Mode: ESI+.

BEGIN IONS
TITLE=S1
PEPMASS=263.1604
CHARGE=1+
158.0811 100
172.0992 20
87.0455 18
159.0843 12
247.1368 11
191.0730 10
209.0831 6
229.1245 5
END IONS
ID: Tentative composition C11H23N2O5+. A better scan would help confirm this. Estimated probability 0.78. Retention time: 3.2 min.
Peaks:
- 158.0811 C7H12NO3+
- 172.0992 C11H12N2+•

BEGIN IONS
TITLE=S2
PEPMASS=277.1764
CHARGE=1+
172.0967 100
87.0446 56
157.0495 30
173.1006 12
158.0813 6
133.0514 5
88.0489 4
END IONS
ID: Tentative composition C12H25N2O5+. Estimated probability 0.90. Retention time: 3.5 min.
Peaks:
- 87.0446 C4H7O2+
- 158.0813 C7H12NO3+
- 172.0967 C8H14NO3+

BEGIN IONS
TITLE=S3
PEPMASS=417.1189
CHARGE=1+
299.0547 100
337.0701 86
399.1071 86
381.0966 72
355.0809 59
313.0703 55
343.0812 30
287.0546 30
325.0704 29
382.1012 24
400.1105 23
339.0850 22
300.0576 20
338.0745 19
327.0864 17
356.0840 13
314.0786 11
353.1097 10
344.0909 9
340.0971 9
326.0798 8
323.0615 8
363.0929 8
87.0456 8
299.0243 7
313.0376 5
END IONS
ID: [M+H]+ of C21H20O9; a weak lead is CC1OC(c2c(O)cc(O)c3c(=O)cc(-c4ccc(O)c(O)c4)oc23)CC(O)C1O or something close to it. Class: Flavonoids. Estimated probability 0.51. Retention time: 3.4 min.
Peaks:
- 287.0546 C15H11O6+
- 299.0547 C16H11O6+
- 313.0703 C17H13O6+
- 314.0786 C17H14O6+•
- 325.0704 C18H13O6+ (loss of C3H8O3)
- 327.0864 C18H15O6+ (loss of C3H6O3)
- 337.0701 C19H13O6+ (loss of C2H8O3)
- 343.0812 C18H15O7+ (loss of C3H6O2)
- 355.0809 C19H15O7+ (loss of C2H6O2)
- 381.0966 C21H17O7+ (loss of 2 H2O)
- 399.1071 C21H19O8+ (loss of H2O)
Possible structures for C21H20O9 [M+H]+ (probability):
- CC1OC(c2c(O)cc(O)c3c(=O)cc(-c4ccc(O)c(O)c4)oc23)CC(O)C1O: 13%
- CC1OC(c2c(O)cc3oc(-c4ccc(O)c(O)c4)cc(=O)c3c2O)CC(O)C1O: 4%
- something else: 83%

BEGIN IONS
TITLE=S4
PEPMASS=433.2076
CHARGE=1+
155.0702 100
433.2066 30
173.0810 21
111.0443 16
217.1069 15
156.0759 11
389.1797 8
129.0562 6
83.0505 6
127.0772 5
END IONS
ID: [M+H]+ of C20H32O10; best candidate, uncertain: 1,4,7,14,17,20-hexaoxacyclohexacosane-8,13,21,26-tetrone, O=C1CCCCC(=O)OCCOCCOC(=O)CCCCC(=O)OCCOCCO1. Class: Carboxylic acids and derivatives. Estimated probability 0.67. Retention time: 3.6 min.
Peaks:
- 111.0443 C6H7O2+
- 155.0702 C8H11O3+
- 173.0810 C8H13O4+
- 217.1069 C10H17O5+
- 389.1797 C18H29O9+ (loss of C2H4O)
- 433.2066 C20H33O10+ precursor
Possible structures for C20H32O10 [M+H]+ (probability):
- 1,4,7,14,17,20-hexaoxacyclohexacosane-8,13,21,26-tetrone, O=C1CCCCC(=O)OCCOCCOC(=O)CCCCC(=O)OCCOCCO1: 67%
- something else: 33%

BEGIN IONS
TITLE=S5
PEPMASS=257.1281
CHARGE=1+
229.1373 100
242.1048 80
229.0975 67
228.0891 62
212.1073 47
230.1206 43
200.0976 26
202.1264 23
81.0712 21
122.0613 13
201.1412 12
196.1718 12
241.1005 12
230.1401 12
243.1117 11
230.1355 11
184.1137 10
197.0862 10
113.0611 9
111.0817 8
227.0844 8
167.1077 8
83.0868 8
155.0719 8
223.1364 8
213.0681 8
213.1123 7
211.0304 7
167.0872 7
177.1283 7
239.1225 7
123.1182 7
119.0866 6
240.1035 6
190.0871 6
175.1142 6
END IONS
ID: Neutral losses: C2H4 to 229.0975, CH3NO to 212.1073. By mass alone: 167.1077 C10H15O2+, 119.0866 C9H11+. Retention time: 3.3 min.

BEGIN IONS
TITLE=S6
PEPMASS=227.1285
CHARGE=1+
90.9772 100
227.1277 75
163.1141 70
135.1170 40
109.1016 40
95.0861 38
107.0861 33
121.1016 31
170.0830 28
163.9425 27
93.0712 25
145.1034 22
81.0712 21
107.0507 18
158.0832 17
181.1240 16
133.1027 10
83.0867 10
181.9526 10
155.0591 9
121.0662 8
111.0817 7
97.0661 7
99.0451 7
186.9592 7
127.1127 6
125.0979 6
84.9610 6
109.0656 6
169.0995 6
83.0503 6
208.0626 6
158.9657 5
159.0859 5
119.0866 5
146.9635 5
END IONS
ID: Ion formula C12H19O4+; adduct and structure open. A better scan would help confirm this. Retention time: 3.4 min.

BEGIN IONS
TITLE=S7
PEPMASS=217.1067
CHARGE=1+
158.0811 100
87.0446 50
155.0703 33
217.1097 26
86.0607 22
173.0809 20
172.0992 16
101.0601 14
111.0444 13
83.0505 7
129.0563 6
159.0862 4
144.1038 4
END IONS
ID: [M+Na]+ of C9H14N4O; best candidate, uncertain: Azimexon, CC(C)(N1CC1C#N)N1CC1C(N)=O. This spectrum alone may not be enough to confirm it. Estimated probability 0.54. Retention time: 3.3 min.
Peaks:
- 86.0607 C4H8NO+
- 158.0811 C8H11N2Na+•
- 173.0809 C7H10N4Na+ (loss of C2H4O)
Possible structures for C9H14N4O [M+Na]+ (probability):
- Azimexon, CC(C)(N1CC1C#N)N1CC1C(N)=O: 54%
- something else: 46%

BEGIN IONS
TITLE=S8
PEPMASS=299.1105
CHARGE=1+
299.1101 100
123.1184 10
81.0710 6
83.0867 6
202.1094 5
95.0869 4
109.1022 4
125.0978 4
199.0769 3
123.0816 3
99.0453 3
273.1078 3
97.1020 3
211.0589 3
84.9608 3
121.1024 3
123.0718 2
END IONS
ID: By mass alone: 123.0816 C8H11O+, 109.1022 C8H13+, 97.1020 C7H13+. Retention time: 3.5 min.

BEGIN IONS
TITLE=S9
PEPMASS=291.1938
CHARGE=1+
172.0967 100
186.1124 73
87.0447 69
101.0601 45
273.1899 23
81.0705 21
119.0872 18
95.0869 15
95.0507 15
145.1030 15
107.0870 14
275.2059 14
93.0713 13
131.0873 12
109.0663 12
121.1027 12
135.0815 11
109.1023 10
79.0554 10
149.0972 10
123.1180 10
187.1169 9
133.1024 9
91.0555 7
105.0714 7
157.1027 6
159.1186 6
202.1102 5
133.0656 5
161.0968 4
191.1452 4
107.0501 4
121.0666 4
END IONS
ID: Tentative composition C18H27O3+. Some main peaks are unassigned, so the spectrum may be mixed. Retention time: 3.6 min.

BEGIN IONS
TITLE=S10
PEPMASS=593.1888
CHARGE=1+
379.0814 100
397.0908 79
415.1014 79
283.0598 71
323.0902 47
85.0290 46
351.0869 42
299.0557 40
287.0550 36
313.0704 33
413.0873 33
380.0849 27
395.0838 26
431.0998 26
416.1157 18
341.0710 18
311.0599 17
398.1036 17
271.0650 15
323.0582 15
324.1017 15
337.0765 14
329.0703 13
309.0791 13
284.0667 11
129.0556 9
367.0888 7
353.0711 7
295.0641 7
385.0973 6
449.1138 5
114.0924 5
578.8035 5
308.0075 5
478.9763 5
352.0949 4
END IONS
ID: Ion formula C28H33O14+; adduct and structure open. A better scan would help confirm this. Retention time: 3.4 min.

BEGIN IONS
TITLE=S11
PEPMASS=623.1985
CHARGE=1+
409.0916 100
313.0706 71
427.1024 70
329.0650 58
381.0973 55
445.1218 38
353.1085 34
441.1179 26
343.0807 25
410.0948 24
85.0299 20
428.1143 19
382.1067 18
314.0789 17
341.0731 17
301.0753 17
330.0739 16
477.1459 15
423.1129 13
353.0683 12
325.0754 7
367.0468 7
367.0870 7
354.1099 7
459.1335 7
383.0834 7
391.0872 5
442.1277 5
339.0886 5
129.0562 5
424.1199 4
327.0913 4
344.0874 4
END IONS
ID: C29H35O15+; most likely C29H34O15 as [M+H]+. No structure assigned. Class: Flavonoids. Estimated probability 0.91. Retention time: 3.3 min.
Peaks:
- 313.0706 C17H13O6+
- 314.0789 C17H14O6+•
- 329.0650 C17H13O7+
- 330.0739 C17H14O7+•
- 339.0886 C19H15O6+
- 341.0731 C11H17O12+
- 343.0807 C18H15O7+
- 353.0683 C19H13O7+
- 353.1085 C13H21O11+
- 367.0870 C13H19O12+
- 381.0973 C21H17O7+
- 382.1067 C21H18O7+•
- 383.0834 C13H19O13+
- 391.0872 C15H19O12+
- 423.1129 C16H23O13+
- 427.1024 C22H19O9+
- 441.1179 C23H21O9+
- 445.1218 C15H25O15+
- 459.1335 C16H27O15+

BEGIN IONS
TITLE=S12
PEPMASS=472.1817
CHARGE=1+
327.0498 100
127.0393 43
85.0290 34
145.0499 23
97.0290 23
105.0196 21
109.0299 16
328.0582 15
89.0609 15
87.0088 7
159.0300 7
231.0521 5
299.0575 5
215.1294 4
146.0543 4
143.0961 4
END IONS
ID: Tentative composition C21H30NO11+. Another ion of the same compound would help confirm this. Retention time: 3.4 min.

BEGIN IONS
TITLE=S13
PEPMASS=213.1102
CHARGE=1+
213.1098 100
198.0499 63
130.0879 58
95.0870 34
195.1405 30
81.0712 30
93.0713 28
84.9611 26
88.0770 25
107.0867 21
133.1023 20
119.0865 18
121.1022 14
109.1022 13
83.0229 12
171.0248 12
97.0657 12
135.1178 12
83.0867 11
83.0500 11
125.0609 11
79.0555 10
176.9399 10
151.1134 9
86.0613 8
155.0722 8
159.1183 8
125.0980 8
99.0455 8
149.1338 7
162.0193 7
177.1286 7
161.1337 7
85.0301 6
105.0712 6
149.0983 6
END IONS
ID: No annotation. Retention time: 3.6 min.

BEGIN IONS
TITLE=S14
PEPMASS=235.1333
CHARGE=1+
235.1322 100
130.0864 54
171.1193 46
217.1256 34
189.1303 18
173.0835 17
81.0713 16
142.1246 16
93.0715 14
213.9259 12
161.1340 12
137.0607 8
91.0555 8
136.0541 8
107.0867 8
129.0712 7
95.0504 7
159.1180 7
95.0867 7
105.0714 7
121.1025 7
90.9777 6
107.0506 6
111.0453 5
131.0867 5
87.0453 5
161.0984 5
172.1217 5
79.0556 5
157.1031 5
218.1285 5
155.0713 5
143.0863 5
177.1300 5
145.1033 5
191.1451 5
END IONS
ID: Tentative composition C14H19O3+. This spectrum alone may not be enough to confirm it. Retention time: 3.4 min.

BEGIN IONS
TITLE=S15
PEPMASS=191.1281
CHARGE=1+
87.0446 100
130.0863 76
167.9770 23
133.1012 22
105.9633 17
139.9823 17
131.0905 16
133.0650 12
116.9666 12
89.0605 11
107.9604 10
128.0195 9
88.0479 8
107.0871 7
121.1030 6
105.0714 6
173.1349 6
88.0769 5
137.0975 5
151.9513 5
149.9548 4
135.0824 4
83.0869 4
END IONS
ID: C9H19O4+; most likely C9H18O4 as [M+H]+. No structure assigned. Some main peaks are unassigned, so the spectrum may be mixed. Retention time: 3.4 min.

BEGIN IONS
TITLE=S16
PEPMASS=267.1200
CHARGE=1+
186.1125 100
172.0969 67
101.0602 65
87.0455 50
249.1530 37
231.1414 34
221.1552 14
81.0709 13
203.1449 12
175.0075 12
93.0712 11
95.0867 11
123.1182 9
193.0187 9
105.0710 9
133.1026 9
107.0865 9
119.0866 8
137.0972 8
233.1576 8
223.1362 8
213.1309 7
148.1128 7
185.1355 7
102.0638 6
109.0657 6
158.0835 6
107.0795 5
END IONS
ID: By mass alone: 137.0972 C9H13O+, 109.0657 C7H9O+, 107.0865 C8H11+, 105.0710 C8H9+, 101.0602 C5H9O2+, 81.0709 C6H9+. Retention time: 3.6 min.

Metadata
Organism or sample type: Zea mays
Mass spectrometer: Q-Exactive
Method: Q-Exactive LC-MS/MS
Health: infected
Title: 3D-Maize I
Keywords: Maize, Metabolomics, LC-MS/MS
